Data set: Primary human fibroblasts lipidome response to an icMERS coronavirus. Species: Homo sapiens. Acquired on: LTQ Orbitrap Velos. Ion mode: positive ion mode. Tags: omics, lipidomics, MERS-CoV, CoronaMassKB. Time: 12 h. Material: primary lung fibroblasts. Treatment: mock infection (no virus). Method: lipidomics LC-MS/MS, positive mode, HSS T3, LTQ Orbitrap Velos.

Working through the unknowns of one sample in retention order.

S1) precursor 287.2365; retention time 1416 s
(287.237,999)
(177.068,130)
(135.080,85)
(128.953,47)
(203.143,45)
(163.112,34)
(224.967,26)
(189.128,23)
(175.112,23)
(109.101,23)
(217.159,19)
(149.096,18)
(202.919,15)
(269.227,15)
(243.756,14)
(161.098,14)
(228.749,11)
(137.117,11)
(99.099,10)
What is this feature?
Composition C20H31O+; not identified further. Confidence 0.90.
Structure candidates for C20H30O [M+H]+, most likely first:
- 11-oxomiltiradiene, CC(C)C1=CC(=O)C2=C(CCC3C(C)(C)CCCC23C)C1: 0.13
- CC1(C)CCCC2(C)C1CCC1(C)c3cocc3CCC12: 0.13
- CCCc1c(O)ccc2c1CCC1C(C)(C)CCCC21C: 0.07
- other: 0.67
Assigned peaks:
- m/z 109.101 C8H13+ (C12H18O lost)
- m/z 135.080 C9H11O+ (C11H20 lost)
- m/z 149.096 C10H13O+ (C10H18 lost)
- m/z 163.112 C11H15O+ (C9H16 lost)
- m/z 175.112 C12H15O+ (C8H16 lost)
- m/z 189.128 C13H17O+ (C7H14 lost)
- m/z 203.143 C14H19O+ (C6H12 lost)
- m/z 217.159 C15H21O+ (C5H10 lost)
- m/z 269.227 C20H29+ (H2O lost)
- m/z 287.237 C20H31O+ precursor

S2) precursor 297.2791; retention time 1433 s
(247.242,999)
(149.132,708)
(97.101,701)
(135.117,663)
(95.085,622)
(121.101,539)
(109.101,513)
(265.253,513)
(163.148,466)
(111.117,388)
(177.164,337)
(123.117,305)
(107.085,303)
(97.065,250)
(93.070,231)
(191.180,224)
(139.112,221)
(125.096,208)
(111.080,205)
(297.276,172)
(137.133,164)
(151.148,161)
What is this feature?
C19H37O2+; most likely C19H36O2 as [M+H]+. No structure assigned. Confidence 0.82.
Assigned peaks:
- m/z 93.070 C7H9+
- m/z 95.085 C7H11+
- m/z 97.065 C6H9O+
- m/z 97.101 C7H13+
- m/z 107.085 C8H11+ (C11H26O2 lost)
- m/z 109.101 C8H13+ (C11H24O2 lost)
- m/z 111.080 C7H11O+ (C12H26O lost)
- m/z 111.117 C8H15+ (C11H22O2 lost)
- m/z 121.101 C9H13+ (C10H24O2 lost)
- m/z 123.117 C9H15+ (C10H22O2 lost)
- m/z 125.096 C8H13O+ (C11H24O lost)
- m/z 135.117 C10H15+ (C9H22O2 lost)
- m/z 137.133 C10H17+ (C9H20O2 lost)
- m/z 139.112 C9H15O+ (C10H22O lost)
- m/z 149.132 C11H17+ (C8H20O2 lost)
- m/z 151.148 C11H19+ (C8H18O2 lost)
- m/z 163.148 C12H19+ (C7H18O2 lost)
- m/z 247.242 C18H31+ (CH6O2 lost)
- m/z 265.253 C18H33O+ (CH4O lost)
- m/z 297.276 C19H37O2+ precursor

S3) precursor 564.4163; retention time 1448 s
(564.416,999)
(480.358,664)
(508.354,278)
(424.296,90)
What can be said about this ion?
Tentative composition C35H54N3O3+. Confidence 0.52.
Assigned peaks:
- m/z 424.296 C26H38N3O2+ (C9H16O lost)
- m/z 480.358 C30H46N3O2+ (C5H8O lost)
- m/z 508.354 C31H46N3O3+ (C4H8 lost)
- m/z 564.416 C35H54N3O3+ precursor

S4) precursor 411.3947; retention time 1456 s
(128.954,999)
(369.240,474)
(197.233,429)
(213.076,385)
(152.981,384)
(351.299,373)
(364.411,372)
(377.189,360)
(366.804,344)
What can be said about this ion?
Tentative composition C25H51N2O2+. A better scan would help confirm this.

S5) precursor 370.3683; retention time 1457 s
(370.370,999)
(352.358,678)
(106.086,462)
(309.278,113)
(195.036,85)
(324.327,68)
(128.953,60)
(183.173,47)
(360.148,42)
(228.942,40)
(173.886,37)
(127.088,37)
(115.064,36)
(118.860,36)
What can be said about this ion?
Neutral losses: H2O to 352.358, C2H6O to 324.327. Formula candidates: C23H48NO2+ (score 0.96, explains 49%). If right, neutral C23H47NO2, [M+H]+. Assuming C23H48NO2+: fragments: 352.358 C23H46NO+, 324.327 C21H42NO+, 183.173 C12H23O+, 106.086 C4H12NO2+.

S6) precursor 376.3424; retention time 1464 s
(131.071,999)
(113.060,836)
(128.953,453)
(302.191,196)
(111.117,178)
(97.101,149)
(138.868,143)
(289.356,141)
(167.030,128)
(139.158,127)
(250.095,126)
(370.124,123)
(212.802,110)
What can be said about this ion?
Tentative composition C21H46NO4+. Confidence 0.61.
Assigned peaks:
- m/z 97.101 C7H13+
- m/z 111.117 C8H15+
- m/z 113.060 C6H9O2+
- m/z 131.071 C6H11O3+

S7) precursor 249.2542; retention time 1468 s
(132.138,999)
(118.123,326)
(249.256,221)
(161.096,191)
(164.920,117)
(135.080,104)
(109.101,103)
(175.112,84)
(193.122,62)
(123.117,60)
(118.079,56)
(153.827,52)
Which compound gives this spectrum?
Small ions: 132.138 C7H18NO+, 118.123 C6H16NO+.

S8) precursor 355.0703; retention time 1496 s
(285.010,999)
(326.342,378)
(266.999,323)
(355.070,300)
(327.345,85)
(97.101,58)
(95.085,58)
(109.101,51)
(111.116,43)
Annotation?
Likely siloxane background ion. Confidence 0.95.

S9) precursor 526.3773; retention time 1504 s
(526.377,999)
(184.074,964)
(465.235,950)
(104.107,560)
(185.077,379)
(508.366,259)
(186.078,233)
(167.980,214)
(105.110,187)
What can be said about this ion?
Composition C26H55NO7P+; not identified further. What was isolated is the M+2 isotope of that ion.

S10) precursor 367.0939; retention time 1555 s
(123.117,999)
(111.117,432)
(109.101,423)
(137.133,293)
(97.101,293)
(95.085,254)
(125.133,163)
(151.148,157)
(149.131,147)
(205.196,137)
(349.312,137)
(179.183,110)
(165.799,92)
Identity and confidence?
Small ions: 151.148 C11H19+, 137.133 C10H17+, 125.133 C9H17+, 123.117 C9H15+, 111.117 C8H15+, 109.101 C8H13+, 97.101 C7H13+, 95.085 C7H11+. Formula candidates: C17H20O7P+ (score 0.42, explains 73%).

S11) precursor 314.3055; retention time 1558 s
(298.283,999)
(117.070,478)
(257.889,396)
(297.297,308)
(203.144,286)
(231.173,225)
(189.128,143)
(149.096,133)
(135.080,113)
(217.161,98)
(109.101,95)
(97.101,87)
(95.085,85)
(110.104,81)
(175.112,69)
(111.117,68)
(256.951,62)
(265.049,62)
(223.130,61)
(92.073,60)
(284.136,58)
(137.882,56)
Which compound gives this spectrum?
Tentative composition C19H40NO2+. A better scan would help confirm this. Much of the strong signal is not assigned to this ion.

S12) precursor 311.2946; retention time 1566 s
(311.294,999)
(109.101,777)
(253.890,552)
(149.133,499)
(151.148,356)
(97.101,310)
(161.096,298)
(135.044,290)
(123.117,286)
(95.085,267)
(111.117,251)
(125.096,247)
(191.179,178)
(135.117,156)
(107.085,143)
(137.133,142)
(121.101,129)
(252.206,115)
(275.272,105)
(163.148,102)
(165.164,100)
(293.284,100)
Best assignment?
C20H39O2+; most likely C20H38O2 as [M+H]+. No structure assigned. Confidence 0.79.
Assigned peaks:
- m/z 95.085 C7H11+
- m/z 97.101 C7H13+
- m/z 107.085 C8H11+
- m/z 109.101 C8H13+
- m/z 111.117 C8H15+
- m/z 121.101 C9H13+ (C11H26O2 lost)
- m/z 123.117 C9H15+ (C11H24O2 lost)
- m/z 125.096 C8H13O+ (C12H26O lost)
- m/z 135.117 C10H15+ (C10H24O2 lost)
- m/z 137.133 C10H17+ (C10H22O2 lost)
- m/z 149.133 C11H17+ (C9H22O2 lost)
- m/z 151.148 C11H19+ (C9H20O2 lost)
- m/z 163.148 C12H19+ (C8H20O2 lost)
- m/z 165.164 C12H21+ (C8H18O2 lost)
- m/z 275.272 C20H35+ (2 H2O lost)
- m/z 293.284 C20H37O+ (H2O lost)
- m/z 311.294 C20H39O2+ precursor

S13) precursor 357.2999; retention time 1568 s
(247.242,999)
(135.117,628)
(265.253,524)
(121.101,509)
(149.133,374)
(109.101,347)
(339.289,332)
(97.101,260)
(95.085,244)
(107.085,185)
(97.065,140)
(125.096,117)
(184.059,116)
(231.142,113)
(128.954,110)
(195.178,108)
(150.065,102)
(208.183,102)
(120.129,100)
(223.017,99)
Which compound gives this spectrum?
C21H41O4+; most likely C21H40O4 as [M+H]+. No structure assigned. Class: Glycerolipids. Confidence 0.94.
Assigned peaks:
- m/z 95.085 C7H11+
- m/z 97.065 C6H9O+
- m/z 97.101 C7H13+
- m/z 107.085 C8H11+
- m/z 109.101 C8H13+
- m/z 121.101 C9H13+
- m/z 125.096 C8H13O+
- m/z 135.117 C10H15+
- m/z 149.133 C11H17+
- m/z 247.242 C18H31+ (C3H10O4 lost)
- m/z 265.253 C18H33O+ (C3H8O3 lost)
- m/z 339.289 C21H39O3+ (H2O lost)

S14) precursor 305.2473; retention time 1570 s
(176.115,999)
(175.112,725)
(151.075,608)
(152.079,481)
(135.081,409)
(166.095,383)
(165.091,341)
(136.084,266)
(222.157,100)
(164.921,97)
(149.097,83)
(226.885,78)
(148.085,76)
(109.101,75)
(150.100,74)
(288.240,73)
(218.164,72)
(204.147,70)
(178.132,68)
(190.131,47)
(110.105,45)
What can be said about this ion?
Composition C20H33O2+; not identified further. Much of the strong signal is not assigned to this ion.

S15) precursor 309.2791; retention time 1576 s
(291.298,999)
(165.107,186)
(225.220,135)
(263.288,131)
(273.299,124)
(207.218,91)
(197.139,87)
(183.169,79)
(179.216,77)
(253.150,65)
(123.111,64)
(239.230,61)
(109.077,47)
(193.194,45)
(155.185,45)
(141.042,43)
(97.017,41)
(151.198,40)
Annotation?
Tentative composition C20H37O2+. A better scan would help confirm this. Much of the strong signal is not assigned to this ion.
